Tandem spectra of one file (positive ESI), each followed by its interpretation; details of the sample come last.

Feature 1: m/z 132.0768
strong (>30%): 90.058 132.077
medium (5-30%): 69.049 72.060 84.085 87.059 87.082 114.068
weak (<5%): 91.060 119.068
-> The ion is C4H10N3O2+. This scan alone may not settle the call. Some main peaks are unassigned, so the spectrum may be mixed. It comes off at 0.3 min.

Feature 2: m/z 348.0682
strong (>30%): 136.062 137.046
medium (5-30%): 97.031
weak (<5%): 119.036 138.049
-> [M+H]+ of C10H14N5O7P, probably adenosine 5'-monophosphate, Nc1ncnc2c1ncn2C1OC(COP(=O)(O)O)C(O)C1O. Class: Purine nucleotides. (p = 0.80). It comes off at 0.3 min.
Possible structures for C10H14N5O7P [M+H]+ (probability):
  80% adenosine 5'-monophosphate, Nc1ncnc2c1ncn2C1OC(COP(=O)(O)O)C(O)C1O
  3% 3'-AMP, Nc1ncnc2c1ncn2C1OC(CO)C(OP(=O)(O)O)C1O
  17% none of these

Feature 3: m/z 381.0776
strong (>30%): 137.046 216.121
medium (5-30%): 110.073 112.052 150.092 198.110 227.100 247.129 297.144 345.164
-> Best ion formula, uncertain: C15H18NaO10+. This scan alone may not settle the call. Some main peaks are unassigned, so the spectrum may be mixed. It comes off at 0.4 min.

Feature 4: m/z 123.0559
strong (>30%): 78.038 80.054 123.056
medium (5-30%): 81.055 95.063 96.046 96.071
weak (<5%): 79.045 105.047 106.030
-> The ion is C6H7N2O+. This scan alone may not settle the call. Some main peaks are unassigned, so the spectrum may be mixed. It comes off at 0.4 min.

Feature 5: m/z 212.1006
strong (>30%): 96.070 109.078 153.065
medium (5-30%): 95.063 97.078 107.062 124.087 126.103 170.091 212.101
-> [M+H]+ of C9H13N3O3, probably N-Acetyl-3-methylhistidine, CC(=O)NC(Cc1cncn1C)C(=O)O. Class: Carboxylic acids and derivatives. (p = 0.78). It comes off at 0.3 min.
Possible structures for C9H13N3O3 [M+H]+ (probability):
  78% N-Acetyl-3-methylhistidine, CC(=O)NC(Cc1cncn1C)C(=O)O
  3% N-Acetyl-1-methyl-histidine, CC(=O)NC(Cc1cn(C)cn1)C(=O)O
  19% none of these
Peak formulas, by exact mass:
  109.078 = C6H9N2+
  124.087 = C6H10N3+ loss of C3H4O3
  126.103 = C6H12N3+ loss of C3H2O3
  153.065 = C7H9N2O2+ (piece *C(Cc1cncn1C)C(=O)O)
  170.091 = C7H12N3O2+ loss of C2H2O
  212.101 = C9H14N3O3+ precursor

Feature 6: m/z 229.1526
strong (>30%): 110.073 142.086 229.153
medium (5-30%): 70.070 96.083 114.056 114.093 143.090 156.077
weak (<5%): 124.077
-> [M]+ of C11H21N2O3, probably Tmap, CC(C(=O)N1CCCC1C(=O)[O-])[N+](C)(C)C. (p = 0.77). It comes off at 0.4 min.
Possible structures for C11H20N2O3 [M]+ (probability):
  77% Tmap, CC(C(=O)N1CCCC1C(=O)[O-])[N+](C)(C)C
  23% none of these
Peak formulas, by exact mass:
  114.056 = C5H8NO2+
  114.093 = C6H12NO+
  124.077 = C7H10NO+
  142.086 = C7H12NO2+ loss of C4H9NO
  229.153 = C11H21N2O3+ precursor

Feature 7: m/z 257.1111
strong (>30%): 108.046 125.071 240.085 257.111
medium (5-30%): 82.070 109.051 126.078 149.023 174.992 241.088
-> Tentatively 1-(beta-Ribofuranosyl)-1,4-dihydronicotinamide, NC(=O)C1=CN(C2OC(CO)C(O)C2O)C=CC1 (C11H16N2O5, [M+H]+). (p = 0.55). It comes off at 0.5 min.
Possible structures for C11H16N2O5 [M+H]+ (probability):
  55% 1-(beta-Ribofuranosyl)-1,4-dihydronicotinamide, NC(=O)C1=CN(C2OC(CO)C(O)C2O)C=CC1
  3% NC(=O)C1=CN(C2(O)COC(CO)C2O)C=CC1
  42% none of these
Peak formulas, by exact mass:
  108.046 = C6H6NO+
  125.071 = C6H9N2O+
  149.023 = C8H5O3+
  240.085 = C11H14NO5+ loss of NH3
  257.111 = C11H17N2O5+ precursor

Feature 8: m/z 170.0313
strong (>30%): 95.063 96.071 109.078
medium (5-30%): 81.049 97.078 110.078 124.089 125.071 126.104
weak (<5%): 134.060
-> Best ion formula, uncertain: C4H9KN3O2+. Another ion of the same compound would help confirm this. Some main peaks are unassigned, so the spectrum may be mixed. It comes off at 0.3 min.

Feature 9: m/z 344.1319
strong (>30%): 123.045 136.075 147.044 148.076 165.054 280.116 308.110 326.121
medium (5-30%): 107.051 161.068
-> Likely N-Fructosyl tyrosine, O=C(O)C(Cc1ccc(O)cc1)NCC1(O)OC(CO)C(O)C1O or a close isomer (C15H21NO8, [M+H]+). Class: Carboxylic acids and derivatives. (p = 0.81). It comes off at 0.4 min.
Possible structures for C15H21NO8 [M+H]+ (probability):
  16% N-(1-deoxy-fructopyranos-1-yl)-tyrosine betaine, O=C(O)C(Cc1ccc(O)cc1)NCC1(O)OCC(O)C(O)C1O
  16% N-Fructosyl tyrosine, O=C(O)C(Cc1ccc(O)cc1)NCC1(O)OC(CO)C(O)C1O
  4% O=C(O)C(Cc1ccc(O)cc1)NCC(=O)C(O)C(O)C(O)CO
  64% none of these
Peak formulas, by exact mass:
  107.051 = C7H7O+
  123.045 = C7H7O2+
  136.075 = C8H10NO+
  147.044 = C9H7O2+
  148.076 = C9H10NO+
  165.054 = C9H9O3+
  280.116 = C14H18NO5+ loss of CH2O2 + H2O
  308.110 = C15H18NO6+ loss of 2 H2O
  326.121 = C15H20NO7+ loss of H2O

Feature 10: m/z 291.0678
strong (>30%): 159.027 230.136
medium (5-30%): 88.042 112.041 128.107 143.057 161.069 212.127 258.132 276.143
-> [M+Na]+ of C10H12N4O5, probably Inosine, O=c1nc[nH]c2c1ncn2C1OC(CO)C(O)C1O. Some main peaks are unassigned, so the spectrum may be mixed. It comes off at 0.5 min.

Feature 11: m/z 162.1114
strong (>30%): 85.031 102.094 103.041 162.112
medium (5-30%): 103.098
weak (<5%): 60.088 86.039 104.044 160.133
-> The ion is C7H16NO3+. This scan alone may not settle the call. Some main peaks are unassigned, so the spectrum may be mixed. It comes off at 0.3 min.

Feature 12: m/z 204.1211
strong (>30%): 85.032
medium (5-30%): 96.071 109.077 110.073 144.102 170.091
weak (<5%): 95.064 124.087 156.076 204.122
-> The ion is C9H18NO4+. Some main peaks are unassigned, so the spectrum may be mixed. It comes off at 0.3 min.

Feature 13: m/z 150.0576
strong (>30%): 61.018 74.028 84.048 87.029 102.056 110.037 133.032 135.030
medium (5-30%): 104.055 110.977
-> Best ion formula, uncertain: C5H12NO2S+. Some main peaks are unassigned, so the spectrum may be mixed. It comes off at 0.3 min.

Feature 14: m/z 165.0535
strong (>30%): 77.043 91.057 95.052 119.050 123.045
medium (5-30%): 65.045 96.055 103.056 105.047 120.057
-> Best ion formula, uncertain: C9H9O3+. Another ion of the same compound would help confirm this. Some main peaks are unassigned, so the spectrum may be mixed. It comes off at 0.4 min.

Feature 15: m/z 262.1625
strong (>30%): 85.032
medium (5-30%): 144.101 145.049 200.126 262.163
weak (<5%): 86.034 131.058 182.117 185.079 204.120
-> Best ion formula, uncertain: C12H24NO5+. This scan alone may not settle the call. Some main peaks are unassigned, so the spectrum may be mixed. It comes off at 0.6 min.

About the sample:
Source given for the study: food metagenome
Mass spectrometer: maXis
Preparation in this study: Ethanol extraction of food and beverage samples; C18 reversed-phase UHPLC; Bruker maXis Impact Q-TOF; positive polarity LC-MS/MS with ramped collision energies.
Study design: A reference collection of about 3500 food and beverage samples from the Global FoodOmics Project, analysed by untargeted LC-MS/MS to support a food-specific spectral search tool. The runs are not arranged as a controlled experiment with comparison groups.
Extract: ethanol
Method: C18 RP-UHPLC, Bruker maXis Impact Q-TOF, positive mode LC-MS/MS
Material: food and beverage
Study: Global Foodomics dataset 3500
